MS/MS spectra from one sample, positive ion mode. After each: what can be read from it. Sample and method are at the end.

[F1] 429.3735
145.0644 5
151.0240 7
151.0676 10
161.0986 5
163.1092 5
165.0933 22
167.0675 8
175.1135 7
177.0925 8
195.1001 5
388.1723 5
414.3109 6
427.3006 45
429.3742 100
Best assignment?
Ion formula C29H49O2+; adduct and structure open. This scan alone may not settle the call. tR 548 s.

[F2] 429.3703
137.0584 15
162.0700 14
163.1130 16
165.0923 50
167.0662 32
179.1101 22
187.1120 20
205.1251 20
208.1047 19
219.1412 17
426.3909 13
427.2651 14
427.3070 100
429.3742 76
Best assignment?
Ion formula C29H49O2+; adduct and structure open. This scan alone may not settle the call. Much of the strong signal is not assigned to this ion. tR 549 s.

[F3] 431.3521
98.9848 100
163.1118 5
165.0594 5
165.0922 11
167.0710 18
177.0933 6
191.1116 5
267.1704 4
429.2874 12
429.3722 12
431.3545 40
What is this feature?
Best ion formula, uncertain: C28H47O3+. This scan alone may not settle the call. Much of the strong signal is not assigned to this ion. tR 550 s.

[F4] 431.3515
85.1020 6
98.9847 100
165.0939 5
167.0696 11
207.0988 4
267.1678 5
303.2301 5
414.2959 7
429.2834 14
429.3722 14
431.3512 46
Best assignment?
Best ion formula, uncertain: C28H47O3+. This scan alone may not settle the call. Much of the strong signal is not assigned to this ion. tR 550 s.

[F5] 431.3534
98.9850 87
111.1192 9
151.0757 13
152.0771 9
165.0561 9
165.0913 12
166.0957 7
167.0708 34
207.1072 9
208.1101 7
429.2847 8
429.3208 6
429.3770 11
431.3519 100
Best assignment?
Best ion formula, uncertain: C28H47O3+. This scan alone may not settle the call. tR 552 s.

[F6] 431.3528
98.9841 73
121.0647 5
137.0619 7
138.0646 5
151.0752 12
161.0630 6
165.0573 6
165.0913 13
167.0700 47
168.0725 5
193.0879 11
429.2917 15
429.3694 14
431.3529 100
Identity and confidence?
Best ion formula, uncertain: C28H47O3+. This scan alone may not settle the call. tR 553 s.

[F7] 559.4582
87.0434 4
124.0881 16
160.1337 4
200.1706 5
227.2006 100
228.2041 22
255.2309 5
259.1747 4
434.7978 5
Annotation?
C32H63O7+; most likely C32H62O7 as [M+H]+. No structure assigned. This scan alone may not settle the call. tR 553 s.
Assigned peaks: m/z 255.2309 C16H31O2+ | m/z 227.2006 C14H27O2+ | m/z 87.0434 C4H7O2+
Ranked candidates: CCCCCCCCCCCC(=O)OCCOCCOCCOCCOC(=O)CCCCCCCCCCC as [M+H]+: 0.45 | CCCCCCCCCCCC(=O)OCCOCCOCCOCCOCCOCCOCCCCCCCC as [M+H-H2O]+: 0.07 | none of these: 0.48

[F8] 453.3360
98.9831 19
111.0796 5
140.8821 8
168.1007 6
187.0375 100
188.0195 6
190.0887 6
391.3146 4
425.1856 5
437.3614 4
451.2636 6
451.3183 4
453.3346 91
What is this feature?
Ion formula C30H45O3+; adduct and structure open. This scan alone may not settle the call. tR 554 s.
Assigned peaks: m/z 453.3346 precursor | m/z 187.0375 C11H7O3+ | m/z 111.0796 C7H11O+

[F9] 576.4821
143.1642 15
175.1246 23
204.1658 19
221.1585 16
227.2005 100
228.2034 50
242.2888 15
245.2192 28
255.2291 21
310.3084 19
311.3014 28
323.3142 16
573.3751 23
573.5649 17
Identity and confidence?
Best ion formula, uncertain: C32H66NO7+. This scan alone may not settle the call. Much of the strong signal is not assigned to this ion. tR 554 s.

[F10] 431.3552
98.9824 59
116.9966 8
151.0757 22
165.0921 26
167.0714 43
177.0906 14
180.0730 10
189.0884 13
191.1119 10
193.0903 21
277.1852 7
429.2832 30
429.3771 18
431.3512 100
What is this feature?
No confident match or formula. tR 555 s.

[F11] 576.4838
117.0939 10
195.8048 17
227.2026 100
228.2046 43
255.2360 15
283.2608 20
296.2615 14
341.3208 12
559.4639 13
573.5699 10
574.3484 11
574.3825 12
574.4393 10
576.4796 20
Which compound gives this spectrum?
Best ion formula, uncertain: C32H66NO7+. This ion alone may not settle the call. tR 555 s.

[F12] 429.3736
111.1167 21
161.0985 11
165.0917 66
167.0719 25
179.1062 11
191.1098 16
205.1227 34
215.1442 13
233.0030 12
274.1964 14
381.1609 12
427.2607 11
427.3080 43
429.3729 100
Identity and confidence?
Ion formula C29H49O2+; adduct and structure open. This scan alone may not settle the call. tR 557 s.

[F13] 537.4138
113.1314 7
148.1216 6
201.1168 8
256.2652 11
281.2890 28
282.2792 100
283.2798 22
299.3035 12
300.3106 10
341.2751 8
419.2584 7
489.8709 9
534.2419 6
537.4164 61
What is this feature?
Low-mass fragments fit 113.1314 C8H17+. tR 558 s.

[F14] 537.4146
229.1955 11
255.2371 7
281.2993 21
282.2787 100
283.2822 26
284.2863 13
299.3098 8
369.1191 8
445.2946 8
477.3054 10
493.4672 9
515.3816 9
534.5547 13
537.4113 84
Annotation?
Best ion formula, uncertain: C30H58NaO6+. This ion alone may not settle the call. tR 559 s.

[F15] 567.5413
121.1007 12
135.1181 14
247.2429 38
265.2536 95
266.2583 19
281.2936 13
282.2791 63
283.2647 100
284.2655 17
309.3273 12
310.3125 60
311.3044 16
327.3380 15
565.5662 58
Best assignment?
Low-mass fragments fit 121.1007 C9H13+. tR 559 s.

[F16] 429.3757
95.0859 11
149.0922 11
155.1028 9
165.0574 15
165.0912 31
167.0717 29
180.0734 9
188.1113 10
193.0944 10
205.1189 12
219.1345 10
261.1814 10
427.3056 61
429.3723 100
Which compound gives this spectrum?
Low-mass fragments fit 95.0859 C7H11+. tR 561 s.

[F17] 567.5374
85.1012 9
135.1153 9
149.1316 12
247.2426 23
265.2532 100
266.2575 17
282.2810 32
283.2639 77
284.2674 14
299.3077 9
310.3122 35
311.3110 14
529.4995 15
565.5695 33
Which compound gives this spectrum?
Low-mass fragments fit 149.1316 C11H17+, 85.1012 C6H13+. tR 562 s.

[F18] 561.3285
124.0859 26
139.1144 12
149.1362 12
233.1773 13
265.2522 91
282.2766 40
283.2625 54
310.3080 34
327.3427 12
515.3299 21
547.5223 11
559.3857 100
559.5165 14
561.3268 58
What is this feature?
Low-mass fragments fit 124.0859 C6H10N3+. tR 566 s.

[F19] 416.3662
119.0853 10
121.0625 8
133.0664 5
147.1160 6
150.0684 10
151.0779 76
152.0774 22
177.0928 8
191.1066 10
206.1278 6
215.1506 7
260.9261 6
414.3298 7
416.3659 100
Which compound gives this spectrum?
Low-mass fragments fit 147.1160 C11H15+, 119.0853 C9H11+. tR 567 s.

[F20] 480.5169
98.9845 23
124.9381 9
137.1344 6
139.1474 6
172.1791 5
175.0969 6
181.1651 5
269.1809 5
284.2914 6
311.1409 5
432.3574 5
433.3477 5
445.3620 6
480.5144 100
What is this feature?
Best ion formula, uncertain: C32H66NO+. This scan alone may not settle the call. tR 569 s.

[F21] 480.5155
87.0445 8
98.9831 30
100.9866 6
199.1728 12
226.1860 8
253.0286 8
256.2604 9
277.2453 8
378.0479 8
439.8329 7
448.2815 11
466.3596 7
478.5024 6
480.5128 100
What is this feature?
Best ion formula, uncertain: C32H66NO+. This scan alone may not settle the call. tR 571 s.

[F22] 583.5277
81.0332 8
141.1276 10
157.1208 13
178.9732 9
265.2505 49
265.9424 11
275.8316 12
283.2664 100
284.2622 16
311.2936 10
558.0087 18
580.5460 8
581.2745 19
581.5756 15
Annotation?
C36H71O5+; most likely C36H70O5 as [M+H]+. No structure assigned. Much of the strong signal is not assigned to this ion. tR 574 s.

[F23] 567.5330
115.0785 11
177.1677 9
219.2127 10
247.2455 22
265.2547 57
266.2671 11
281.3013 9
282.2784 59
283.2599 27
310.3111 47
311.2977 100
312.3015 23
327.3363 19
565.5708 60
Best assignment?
Best ion formula, uncertain: C36H71O4+. This scan alone may not settle the call. Much of the strong signal is not assigned to this ion. tR 575 s.

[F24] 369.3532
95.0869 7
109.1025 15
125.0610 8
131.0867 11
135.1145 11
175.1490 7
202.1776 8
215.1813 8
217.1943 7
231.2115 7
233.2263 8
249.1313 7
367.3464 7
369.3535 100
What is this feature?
Ion formula C27H45+; adduct and structure open. This scan alone may not settle the call. tR 576 s.

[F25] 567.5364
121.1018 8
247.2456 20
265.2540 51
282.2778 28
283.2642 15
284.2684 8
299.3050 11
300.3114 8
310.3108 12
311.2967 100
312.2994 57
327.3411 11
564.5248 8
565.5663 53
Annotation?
Best ion formula, uncertain: C36H71O4+. This scan alone may not settle the call. tR 576 s.

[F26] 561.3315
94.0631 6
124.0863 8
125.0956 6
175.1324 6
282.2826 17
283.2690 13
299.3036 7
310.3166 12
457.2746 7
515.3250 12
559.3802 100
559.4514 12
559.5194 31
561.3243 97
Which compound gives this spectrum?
Neutral losses: CH2O2 to 515.3250. Low-mass fragments fit 124.0863 C6H10N3+. tR 576 s.

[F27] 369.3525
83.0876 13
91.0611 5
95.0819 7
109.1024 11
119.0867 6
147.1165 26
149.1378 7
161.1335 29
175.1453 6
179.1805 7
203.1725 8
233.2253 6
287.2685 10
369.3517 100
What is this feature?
Best ion formula, uncertain: C27H45+. tR 577 s.

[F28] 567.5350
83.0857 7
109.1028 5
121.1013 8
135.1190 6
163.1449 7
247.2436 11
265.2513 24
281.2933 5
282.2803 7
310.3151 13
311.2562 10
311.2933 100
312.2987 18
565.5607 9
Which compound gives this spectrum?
Ion formula C36H71O4+; adduct and structure open. Likely class: Fatty Acyls. This scan alone may not settle the call. tR 578 s.
Assigned peaks: m/z 311.2933 C20H39O2+ | m/z 311.2562 C19H35O3+ | m/z 265.2513 C18H33O+ | m/z 121.1013 C9H13+ | m/z 83.0857 C6H11+

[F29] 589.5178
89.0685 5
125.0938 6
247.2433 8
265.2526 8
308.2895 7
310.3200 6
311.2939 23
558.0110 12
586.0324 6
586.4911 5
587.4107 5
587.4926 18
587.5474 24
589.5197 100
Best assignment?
Ion formula C36H70NaO4+; adduct and structure open. This ion alone may not settle the call. tR 578 s.

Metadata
Sample origin: Homo sapiens
MS platform: maXis impact HD
This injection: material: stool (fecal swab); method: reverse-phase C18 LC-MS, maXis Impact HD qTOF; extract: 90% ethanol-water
Study: American Gut Phase 1 - Metabolomics
